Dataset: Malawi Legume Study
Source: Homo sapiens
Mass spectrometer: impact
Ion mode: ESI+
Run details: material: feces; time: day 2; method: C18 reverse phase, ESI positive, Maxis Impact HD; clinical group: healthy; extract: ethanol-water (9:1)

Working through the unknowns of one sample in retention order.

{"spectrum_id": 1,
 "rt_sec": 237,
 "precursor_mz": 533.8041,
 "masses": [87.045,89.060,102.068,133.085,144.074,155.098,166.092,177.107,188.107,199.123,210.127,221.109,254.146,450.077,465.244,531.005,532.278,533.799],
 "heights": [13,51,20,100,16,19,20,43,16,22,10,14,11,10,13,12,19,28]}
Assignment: Low-mass fragments fit 89.060 C4H9O2+, 87.045 C4H7O2+. No formula scored well. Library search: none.

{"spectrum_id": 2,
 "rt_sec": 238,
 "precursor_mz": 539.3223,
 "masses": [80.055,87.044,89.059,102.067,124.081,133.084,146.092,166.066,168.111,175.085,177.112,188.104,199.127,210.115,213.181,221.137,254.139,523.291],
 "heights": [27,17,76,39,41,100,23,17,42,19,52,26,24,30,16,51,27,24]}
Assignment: Low-mass fragments fit 146.092 C5H12N3O2+, 89.059 C4H9O2+, 87.044 C4H7O2+. No formula scored well. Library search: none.

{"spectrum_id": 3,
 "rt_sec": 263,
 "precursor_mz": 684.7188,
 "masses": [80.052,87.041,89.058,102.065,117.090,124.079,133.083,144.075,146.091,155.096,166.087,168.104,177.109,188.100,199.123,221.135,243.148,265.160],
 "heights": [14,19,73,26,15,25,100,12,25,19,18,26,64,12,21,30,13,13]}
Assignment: Low-mass fragments fit 146.091 C5H12N3O2+, 102.065 C3H8N3O+. No formula scored well. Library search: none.
